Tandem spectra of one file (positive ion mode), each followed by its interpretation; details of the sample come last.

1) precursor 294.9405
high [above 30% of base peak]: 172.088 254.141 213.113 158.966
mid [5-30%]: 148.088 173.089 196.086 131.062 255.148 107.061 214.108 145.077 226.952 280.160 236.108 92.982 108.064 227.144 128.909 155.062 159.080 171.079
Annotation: Reads as inorganic or metal-containing ion. This scan alone may not settle the call. Retention time: 974 s.

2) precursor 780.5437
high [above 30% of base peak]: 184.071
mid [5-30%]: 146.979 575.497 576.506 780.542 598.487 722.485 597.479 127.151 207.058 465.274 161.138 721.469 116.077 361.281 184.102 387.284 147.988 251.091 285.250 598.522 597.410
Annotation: Ion formula probably C42H80NNaO8P+. Likely class: Glycerophospholipids. This scan alone may not settle the call. Retention time: 824 s.
Peak assignments: 251.091: C13H15O5+; 387.284: C23H40NaO3+; 465.274: C24H43NaO5P+; 598.487: C33H70NNaO4P+; 780.542: C42H80NNaO8P+ precursor

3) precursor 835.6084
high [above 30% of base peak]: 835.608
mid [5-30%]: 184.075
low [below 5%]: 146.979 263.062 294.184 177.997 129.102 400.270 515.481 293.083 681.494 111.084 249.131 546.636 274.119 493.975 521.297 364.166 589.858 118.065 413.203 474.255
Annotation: Ion formula probably C48H85NO8P+. The selected precursor is its M+1 isotope peak. Retention time: 714 s.

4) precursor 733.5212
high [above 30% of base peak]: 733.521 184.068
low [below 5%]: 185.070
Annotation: Ion formula probably C42H74N2O6P+. This scan alone may not settle the call. Retention time: 704 s.

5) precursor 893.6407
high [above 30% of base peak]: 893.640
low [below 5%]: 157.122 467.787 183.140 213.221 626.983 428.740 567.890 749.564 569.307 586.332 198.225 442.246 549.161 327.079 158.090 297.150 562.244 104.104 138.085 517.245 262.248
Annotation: Ion formula probably C50H95KO8P+. This ion alone may not settle the call. Retention time: 734 s.

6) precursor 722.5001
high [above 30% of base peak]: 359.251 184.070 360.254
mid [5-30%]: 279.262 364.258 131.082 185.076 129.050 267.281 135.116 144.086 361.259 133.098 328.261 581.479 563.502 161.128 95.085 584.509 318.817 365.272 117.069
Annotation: Ion formula probably C37H73NO10P+. This spectrum alone may not be enough to confirm it. Retention time: 784 s.
Peak assignments: 95.085: C7H11+; 117.069: C9H9+; 135.116: C10H15+; 328.261: C22H34NO+; 364.258: C18H39NO4P+; 563.502: C36H67O4+; 581.479: C35H65O6+

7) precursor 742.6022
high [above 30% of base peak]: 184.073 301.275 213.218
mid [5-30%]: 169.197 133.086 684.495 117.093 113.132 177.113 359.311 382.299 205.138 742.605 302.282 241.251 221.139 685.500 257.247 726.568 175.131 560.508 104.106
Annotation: Low-mass fragments fit 113.132 C8H17+, 104.106 C5H14NO+. Retention time: 731 s.

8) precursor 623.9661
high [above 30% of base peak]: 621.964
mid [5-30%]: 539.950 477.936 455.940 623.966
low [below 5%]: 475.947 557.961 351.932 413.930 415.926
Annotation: Reads as inorganic or metal-containing ion. Retention time: 856 s.

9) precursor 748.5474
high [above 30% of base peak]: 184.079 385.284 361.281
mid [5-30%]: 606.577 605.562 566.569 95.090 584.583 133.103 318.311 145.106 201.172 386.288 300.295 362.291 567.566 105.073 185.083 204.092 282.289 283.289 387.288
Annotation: Ion formula probably C40H79NO9P+. This scan alone may not settle the call. Retention time: 787 s.

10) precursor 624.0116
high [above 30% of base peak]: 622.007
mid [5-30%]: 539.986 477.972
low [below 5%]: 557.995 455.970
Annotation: Reads as inorganic or metal-containing ion. Retention time: 709 s.

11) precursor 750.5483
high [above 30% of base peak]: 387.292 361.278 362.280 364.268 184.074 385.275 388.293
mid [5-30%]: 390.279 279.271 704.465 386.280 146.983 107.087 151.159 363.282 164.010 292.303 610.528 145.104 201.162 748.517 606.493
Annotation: Ion formula probably C43H77NO7P+. Likely class: Glycerophospholipids. This scan alone may not settle the call. Retention time: 805 s.
Peak assignments: 146.983: C4H4O4P+; 164.010: C4H7NO4P+; 201.162: C15H21+; 610.528: C37H73NO3P+

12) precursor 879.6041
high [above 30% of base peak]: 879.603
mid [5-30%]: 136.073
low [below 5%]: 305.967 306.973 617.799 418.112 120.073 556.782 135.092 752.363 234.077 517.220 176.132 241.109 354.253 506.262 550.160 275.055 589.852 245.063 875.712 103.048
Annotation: Ion formula probably C48H89NaO10P+. This ion alone may not settle the call. Retention time: 708 s.

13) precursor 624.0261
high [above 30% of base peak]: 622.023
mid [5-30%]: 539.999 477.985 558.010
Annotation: Reads as inorganic or metal-containing ion. Retention time: 808 s.

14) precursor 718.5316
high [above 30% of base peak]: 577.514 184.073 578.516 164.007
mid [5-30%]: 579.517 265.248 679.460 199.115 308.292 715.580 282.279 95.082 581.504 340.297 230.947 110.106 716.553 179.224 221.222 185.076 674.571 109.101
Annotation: Ion formula probably C39H77NO8P+. Likely class: Glycerophospholipids. Retention time: 815 s.
Peak assignments: 109.101: C8H13+; 184.073: C5H15NO4P+; 282.279: C18H36NO+; 308.292: C20H38NO+; 340.297: C24H38N+; 577.514: C37H69O4+; 581.504: C36H70O3P+

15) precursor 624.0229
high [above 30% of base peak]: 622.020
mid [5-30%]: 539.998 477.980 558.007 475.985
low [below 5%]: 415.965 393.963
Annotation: Reads as inorganic or metal-containing ion. This scan alone may not settle the call. Retention time: 785 s.

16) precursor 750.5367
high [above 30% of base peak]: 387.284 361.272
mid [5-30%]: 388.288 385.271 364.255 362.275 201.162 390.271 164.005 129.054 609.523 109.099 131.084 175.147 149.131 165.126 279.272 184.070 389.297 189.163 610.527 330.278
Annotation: Composition C43H77NO7P+; not identified further. Retention time: 806 s.

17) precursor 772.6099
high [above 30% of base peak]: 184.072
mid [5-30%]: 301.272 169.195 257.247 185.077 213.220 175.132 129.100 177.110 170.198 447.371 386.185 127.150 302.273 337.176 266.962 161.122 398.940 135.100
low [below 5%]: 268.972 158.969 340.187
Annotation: Low-mass fragments fit 169.195 C12H25+, 135.100 C6H15O3+. Retention time: 697 s.

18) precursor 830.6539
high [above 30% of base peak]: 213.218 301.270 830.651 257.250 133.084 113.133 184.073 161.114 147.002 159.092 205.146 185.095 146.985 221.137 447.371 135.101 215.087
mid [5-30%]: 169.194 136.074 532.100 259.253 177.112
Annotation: Low-mass fragments fit 169.194 C12H25+, 135.101 C6H15O3+, 113.133 C8H17+. Retention time: 718 s.

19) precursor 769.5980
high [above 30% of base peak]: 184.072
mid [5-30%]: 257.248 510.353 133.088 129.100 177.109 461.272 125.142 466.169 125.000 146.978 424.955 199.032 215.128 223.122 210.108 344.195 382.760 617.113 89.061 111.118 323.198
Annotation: Ion formula probably C44H83NO7P+. The selected precursor is its M+1 isotope peak. Retention time: 724 s.

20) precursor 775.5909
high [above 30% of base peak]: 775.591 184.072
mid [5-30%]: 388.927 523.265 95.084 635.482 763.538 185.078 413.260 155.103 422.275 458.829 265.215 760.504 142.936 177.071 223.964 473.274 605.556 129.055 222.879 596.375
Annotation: A weak lead: PC 34:2, C42H80NO8P, [M+NH4]+. Retention time: 771 s.
Peak assignments: 95.084: C7H11+; 129.055: C6H9O3+; 177.071: C14H9+; 184.072: C5H15NO4P+; 265.215: C17H29O2+; 775.591: C42H84N2O8P+ precursor

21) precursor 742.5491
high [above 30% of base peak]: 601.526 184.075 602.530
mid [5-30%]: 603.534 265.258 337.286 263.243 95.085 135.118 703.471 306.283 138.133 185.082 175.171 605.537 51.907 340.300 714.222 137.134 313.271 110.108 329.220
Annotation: Neutral losses: C2H8NO4P to 601.526. Low-mass fragments fit 95.085 C7H11+. Retention time: 801 s.

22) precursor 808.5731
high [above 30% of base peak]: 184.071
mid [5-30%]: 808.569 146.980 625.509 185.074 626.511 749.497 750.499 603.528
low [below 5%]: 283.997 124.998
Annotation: Ion formula probably C42H83NO11P+. This scan alone may not settle the call. Retention time: 770 s.
Peak assignments: 184.071: C5H15NO4P+; 749.497: C39H74O11P+ (C3H9N lost); 808.569: C42H83NO11P+ precursor
Ranked candidates for C42H82NO11P [M+H]+: CCCCCCCCCCCCCCCC(=O)OCC(COP(=O)([O-])OCC[N+](C)(C)C)OC(=O)CCCCCCCC1OOC(CCCCCCCC)O1 0.27; not listed 0.73

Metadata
Organism: Homo sapiens
MS platform: maXis
Preparation in this study: 2013 protocol into aqueous and organic fractions; UPLC-QTOF MS on a maXis instrument.
Sample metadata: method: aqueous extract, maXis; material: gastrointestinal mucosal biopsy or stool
Study: Human dataset
